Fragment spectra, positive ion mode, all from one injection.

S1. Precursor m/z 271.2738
95.0836	100.0 (C7H11+)
96.0857	5.1
97.0993	32.1 (C7H13+)
105.0682	6.2 (C8H9+)
107.0838	8.1 (C8H11+)
109.0992	45.0 (C8H13+)
110.0697	7.0
110.1028	5.4
111.1153	8.5 (C8H15+)
119.0839	7.6 (C9H11+)
121.0998	13.0 (C9H13+)
122.0962	3.8
123.1156	17.3 (C9H15+)
124.0749	7.3
126.0899	3.7
128.1054	3.9
133.0999	7.1 (C10H13+)
135.1149	12.5 (C10H15+)
137.1308	7.8 (C10H17+)
142.0854	4.1
147.1158	5.8 (C11H15+)
149.1320	5.6 (C11H17+)
150.0901	4.5
151.1109	3.7
151.1470	4.3
154.1580	3.5
161.1331	3.9
191.1772	5.4
245.2417	6.4
252.2326	8.4
254.2477	39.1 (C16H32NO+ (loss of NH3))
254.7494	13.7
262.7614	41.5
263.2627	15.4
264.2676	5.6
271.2743	15.4 (C16H35N2O+ precursor)
Assignment: Best ion formula, uncertain: C16H35N2O+. (p = 0.65). Eluted at 274 s.

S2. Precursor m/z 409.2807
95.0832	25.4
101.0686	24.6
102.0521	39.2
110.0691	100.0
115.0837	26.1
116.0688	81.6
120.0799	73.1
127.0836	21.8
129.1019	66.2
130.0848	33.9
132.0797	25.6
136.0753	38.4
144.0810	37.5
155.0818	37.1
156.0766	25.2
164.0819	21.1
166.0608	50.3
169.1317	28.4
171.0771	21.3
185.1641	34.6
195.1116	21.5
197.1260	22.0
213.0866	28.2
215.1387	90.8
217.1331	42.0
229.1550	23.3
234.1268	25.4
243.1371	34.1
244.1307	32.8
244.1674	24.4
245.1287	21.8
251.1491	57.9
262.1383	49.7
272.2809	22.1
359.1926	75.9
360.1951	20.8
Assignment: By mass alone: 116.0688 C5H10NO2+, 115.0837 C5H11N2O+, 101.0686 C4H9N2O+. Eluted at 272 s.

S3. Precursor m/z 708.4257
116.0695	7.9 (C5H10NO2+)
147.0746	3.8
169.1332	7.2 (C9H17N2O+)
171.1127	8.8 (C8H15N2O2+)
197.1286	14.9
199.1077	21.4
201.1239	3.2
211.1447	3.2
213.1233	88.0
214.1252	8.9
217.1188	3.5
229.1549	6.0
280.1660	10.0
296.1956	13.4
298.1750	51.1
299.1799	8.1
312.1920	11.2
314.1700	6.1
369.2491	11.0
379.2321	4.5
395.2673	6.4
396.2661	5.3
397.2441	63.2
398.2451	15.9
427.2545	3.5
428.2137	19.9
429.2148	5.8
468.3160	13.6
469.3188	5.3
478.2992	8.2
479.3041	6.3
496.3122	100.0
497.3156	29.0
498.3168	6.7
553.3346	5.1
708.4276	36.6 (C34H58N7O9+ precursor)
Assignment: Likely CC(C)C(NC(=O)C(NC(=O)C1CCCN1C(=O)C(N)C(C)O)C(C)C)C(=O)NC(C(=O)N1CCCC1C(=O)N1CCCC1C(=O)O)C(C)C or a close isomer (C34H57N7O9, [M+H]+). Class: Polypeptides. (p = 0.78). Eluted at 276 s.
Chance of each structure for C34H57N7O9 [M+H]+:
CC(C)C(NC(=O)C(NC(=O)C1CCCN1C(=O)C(N)C(C)O)C(C)C)C(=O)NC(C(=O)N1CCCC1C(=O)N1CCCC1C(=O)O)C(C)C: 0.78
none of these: 0.22

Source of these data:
Organism: Xenorhabdus
Acquired on: impact
Preparation in this study: Bacterial culture extracts analysed by UPLC-HRMS on a Bruker impact QTOF instrument.
Data set: Xenorhabdus Photorhabdus GoetheUni
Repository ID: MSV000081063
